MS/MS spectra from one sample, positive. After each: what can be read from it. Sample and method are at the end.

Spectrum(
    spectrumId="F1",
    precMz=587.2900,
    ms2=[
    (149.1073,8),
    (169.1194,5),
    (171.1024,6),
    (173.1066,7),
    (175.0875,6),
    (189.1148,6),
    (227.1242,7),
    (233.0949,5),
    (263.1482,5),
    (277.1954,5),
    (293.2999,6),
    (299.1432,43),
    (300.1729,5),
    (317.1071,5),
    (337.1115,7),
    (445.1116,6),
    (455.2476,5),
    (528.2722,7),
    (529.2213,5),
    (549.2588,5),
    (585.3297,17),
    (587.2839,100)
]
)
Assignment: Losses from the precursor: C5H8O4 to 455.2476. Fragments with one fitting formula: 173.1066 C11H13N2+, 149.1073 C9H13N2+. Formula: undetermined. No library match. RT 268 s.

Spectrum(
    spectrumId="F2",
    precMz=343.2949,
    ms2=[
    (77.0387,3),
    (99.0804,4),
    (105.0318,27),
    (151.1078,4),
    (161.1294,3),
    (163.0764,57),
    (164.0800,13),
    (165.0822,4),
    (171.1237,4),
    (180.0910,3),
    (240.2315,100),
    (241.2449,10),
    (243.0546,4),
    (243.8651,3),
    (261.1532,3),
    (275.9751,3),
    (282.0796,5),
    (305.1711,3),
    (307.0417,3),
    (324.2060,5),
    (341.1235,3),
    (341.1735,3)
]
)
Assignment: Tentative composition C19H39N2O3+. This scan alone may not settle the call. (p = 0.87). RT 269 s.
Assigned peaks: 151.1078: C5H15N2O3+ (loss of C14H24) | 240.2315: C15H30NO+ (loss of C4H9NO2)

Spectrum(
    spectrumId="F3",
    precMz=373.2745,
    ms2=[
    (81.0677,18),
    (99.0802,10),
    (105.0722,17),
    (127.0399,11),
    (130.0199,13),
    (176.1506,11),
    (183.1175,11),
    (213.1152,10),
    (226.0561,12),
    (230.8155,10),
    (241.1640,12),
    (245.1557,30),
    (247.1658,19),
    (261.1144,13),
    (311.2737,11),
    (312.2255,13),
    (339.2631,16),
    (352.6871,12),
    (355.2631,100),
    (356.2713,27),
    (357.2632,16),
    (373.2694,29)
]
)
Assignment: Tentative composition C24H37O3+. RT 271 s.

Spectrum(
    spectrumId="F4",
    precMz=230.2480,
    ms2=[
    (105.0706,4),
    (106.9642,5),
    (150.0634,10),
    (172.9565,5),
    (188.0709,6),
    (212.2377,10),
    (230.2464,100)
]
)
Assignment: Tentative composition C14H32NO+. RT 274 s.

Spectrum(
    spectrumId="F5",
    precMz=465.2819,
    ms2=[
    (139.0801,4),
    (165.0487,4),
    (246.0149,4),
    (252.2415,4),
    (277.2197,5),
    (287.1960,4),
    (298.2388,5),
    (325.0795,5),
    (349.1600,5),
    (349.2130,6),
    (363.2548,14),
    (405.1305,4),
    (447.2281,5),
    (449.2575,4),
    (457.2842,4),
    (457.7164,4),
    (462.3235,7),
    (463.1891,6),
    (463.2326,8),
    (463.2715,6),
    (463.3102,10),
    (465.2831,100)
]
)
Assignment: Formula: undetermined. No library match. RT 274 s.

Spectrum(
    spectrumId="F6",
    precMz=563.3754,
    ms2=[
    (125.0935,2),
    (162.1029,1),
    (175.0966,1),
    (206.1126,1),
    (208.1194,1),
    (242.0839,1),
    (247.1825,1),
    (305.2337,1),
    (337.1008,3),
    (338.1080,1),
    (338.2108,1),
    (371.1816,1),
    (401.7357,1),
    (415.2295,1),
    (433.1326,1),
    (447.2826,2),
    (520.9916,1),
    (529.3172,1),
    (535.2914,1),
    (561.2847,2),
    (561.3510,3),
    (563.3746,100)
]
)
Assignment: The ion is C27H56NaO10+. This ion alone may not settle the call. RT 275 s.

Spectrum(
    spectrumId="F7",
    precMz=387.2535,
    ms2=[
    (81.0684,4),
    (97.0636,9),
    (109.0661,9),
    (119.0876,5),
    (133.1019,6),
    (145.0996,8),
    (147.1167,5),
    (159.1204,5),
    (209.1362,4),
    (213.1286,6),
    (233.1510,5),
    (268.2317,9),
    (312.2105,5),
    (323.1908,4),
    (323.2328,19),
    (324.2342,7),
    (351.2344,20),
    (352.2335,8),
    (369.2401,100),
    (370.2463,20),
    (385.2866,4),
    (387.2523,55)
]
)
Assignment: The ion is C24H35O4+. This scan alone may not settle the call. RT 275 s.

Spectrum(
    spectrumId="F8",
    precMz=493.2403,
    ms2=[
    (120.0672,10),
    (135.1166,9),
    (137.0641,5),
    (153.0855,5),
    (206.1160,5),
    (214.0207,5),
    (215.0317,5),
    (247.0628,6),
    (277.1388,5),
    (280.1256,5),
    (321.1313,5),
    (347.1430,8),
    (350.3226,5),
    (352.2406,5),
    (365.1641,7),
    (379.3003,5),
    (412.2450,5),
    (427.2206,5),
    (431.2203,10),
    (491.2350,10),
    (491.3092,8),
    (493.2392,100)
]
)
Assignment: Tentative composition C24H38NaO9+. This ion alone may not settle the call. RT 276 s.

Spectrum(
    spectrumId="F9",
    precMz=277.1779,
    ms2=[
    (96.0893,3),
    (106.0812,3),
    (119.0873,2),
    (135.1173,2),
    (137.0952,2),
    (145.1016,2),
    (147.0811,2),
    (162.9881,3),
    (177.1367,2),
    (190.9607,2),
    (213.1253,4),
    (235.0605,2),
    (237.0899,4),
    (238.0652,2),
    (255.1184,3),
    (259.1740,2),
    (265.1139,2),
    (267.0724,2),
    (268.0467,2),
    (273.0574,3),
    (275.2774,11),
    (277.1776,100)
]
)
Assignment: Tentative composition C15H26NaO3+. This scan alone may not settle the call. RT 276 s.

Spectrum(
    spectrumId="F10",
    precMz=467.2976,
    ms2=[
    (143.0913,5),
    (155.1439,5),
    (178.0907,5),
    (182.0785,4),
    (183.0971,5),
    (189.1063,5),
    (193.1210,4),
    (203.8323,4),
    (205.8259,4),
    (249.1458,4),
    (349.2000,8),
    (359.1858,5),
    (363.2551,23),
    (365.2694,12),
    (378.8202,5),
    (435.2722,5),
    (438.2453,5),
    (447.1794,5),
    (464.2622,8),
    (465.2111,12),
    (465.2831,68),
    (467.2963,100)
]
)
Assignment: Formula: undetermined. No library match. RT 277 s.

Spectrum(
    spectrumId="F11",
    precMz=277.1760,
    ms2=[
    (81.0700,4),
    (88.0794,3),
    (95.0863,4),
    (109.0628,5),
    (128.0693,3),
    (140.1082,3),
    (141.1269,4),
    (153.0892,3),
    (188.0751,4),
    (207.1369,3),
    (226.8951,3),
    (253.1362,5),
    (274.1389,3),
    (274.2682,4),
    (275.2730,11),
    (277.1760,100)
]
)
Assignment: Tentative composition C15H26NaO3+. This scan alone may not settle the call. RT 278 s.

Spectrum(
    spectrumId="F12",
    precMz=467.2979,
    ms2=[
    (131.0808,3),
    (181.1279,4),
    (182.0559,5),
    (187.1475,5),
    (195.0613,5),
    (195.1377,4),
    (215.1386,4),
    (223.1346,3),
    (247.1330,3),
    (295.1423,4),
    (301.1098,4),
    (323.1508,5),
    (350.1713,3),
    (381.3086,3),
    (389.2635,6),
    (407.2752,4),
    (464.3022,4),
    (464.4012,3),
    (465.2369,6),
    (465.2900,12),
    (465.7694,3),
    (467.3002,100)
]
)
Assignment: Losses from the precursor: C2H4O2 to 407.2752. Fragments with one fitting formula: 131.0808 C5H11N2O2+. Formula: undetermined. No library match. RT 279 s.

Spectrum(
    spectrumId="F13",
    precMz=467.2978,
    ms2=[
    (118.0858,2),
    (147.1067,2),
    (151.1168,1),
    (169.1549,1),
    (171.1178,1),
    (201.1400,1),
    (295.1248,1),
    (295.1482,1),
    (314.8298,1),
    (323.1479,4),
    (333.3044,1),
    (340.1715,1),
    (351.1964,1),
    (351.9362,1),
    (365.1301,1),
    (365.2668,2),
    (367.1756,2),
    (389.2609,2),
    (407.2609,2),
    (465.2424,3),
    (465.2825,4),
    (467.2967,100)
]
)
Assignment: Fragments with one fitting formula: 118.0858 C5H12NO2+. Formula: undetermined. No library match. RT 279 s.

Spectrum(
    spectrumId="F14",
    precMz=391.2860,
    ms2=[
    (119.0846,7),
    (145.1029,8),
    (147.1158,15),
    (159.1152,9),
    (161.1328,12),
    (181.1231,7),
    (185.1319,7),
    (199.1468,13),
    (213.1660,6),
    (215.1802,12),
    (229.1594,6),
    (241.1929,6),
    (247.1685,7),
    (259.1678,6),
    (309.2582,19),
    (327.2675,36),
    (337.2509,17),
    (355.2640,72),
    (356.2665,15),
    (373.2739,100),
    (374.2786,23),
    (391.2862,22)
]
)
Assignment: [M+H]+ of C24H38O4; best candidate, uncertain: 12-Ketolithocholic acid, CC(CCC(=O)O)C1CCC2C3CCC4CC(O)CCC4(C)C3CC(=O)C12C. (p = 0.58). RT 283 s.
Assigned peaks: 119.0846: C9H11+ | 147.1158: C11H15+ | 161.1328: C12H17+ | 181.1231: C11H17O2+ | 185.1319: C14H17+ | 215.1802: C16H23+ (loss of C8H16O4) | 229.1594: C16H21O+ (loss of C8H18O3) | 247.1685: C16H23O2+ (loss of C8H16O2) | 259.1678: C17H23O2+ (loss of C7H16O2) | 309.2582: C23H33+ (loss of CH6O4) | 327.2675: C23H35O+ (loss of CH2O2 + H2O) | 337.2509: C24H33O+ (loss of 3 H2O) | 355.2640: C24H35O2+ (loss of 2 H2O) | 373.2739: C24H37O3+ (loss of H2O) | 391.2862: precursor
Candidates for C24H38O4 [M+H]+, with the chance of each: 12-Ketolithocholic acid, CC(CCC(=O)O)C1CCC2C3CCC4CC(O)CCC4(C)C3CC(=O)C12C: 58% | CC(CCC(=O)O)C1CCC2C3CCC4CCCCC4(C)C3C(=O)C(O)C12C: 7% | 3beta-Hydroxy-11-oxo-5beta-cholan-24-oic Acid, CC(CCC(=O)O)C1CCC2C3CCC4CC(O)CCC4(C)C3C(=O)CC12C: 4% | 3a,7k-chenodeoxy-cholic-acid, CC(CCC(=O)O)C1CCC2C3C(=O)CC4CC(O)CCC4(C)C3CCC12C: 4% | 7beta-Hydroxy-12-oxo-5beta-cholan-24-oic Acid, CC(CCC(=O)O)C1CCC2C3C(O)CC4CCCCC4(C)C3CC(=O)C12C: 4% | something else: 23%

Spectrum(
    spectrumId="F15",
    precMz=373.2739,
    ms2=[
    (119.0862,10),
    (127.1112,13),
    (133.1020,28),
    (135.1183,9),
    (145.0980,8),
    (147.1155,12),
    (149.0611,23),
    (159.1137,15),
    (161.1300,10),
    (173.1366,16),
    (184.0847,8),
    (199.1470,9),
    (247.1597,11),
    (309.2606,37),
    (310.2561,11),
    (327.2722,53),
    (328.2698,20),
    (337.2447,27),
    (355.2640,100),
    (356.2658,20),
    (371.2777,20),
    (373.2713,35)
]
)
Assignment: The ion is C24H37O3+. RT 284 s.

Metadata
Organism: Homo sapiens
Mass spectrometer: maXis
Study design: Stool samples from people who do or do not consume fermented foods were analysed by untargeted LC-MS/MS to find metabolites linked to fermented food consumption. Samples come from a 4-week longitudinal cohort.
Material: feces
Study: Danone fermentation study
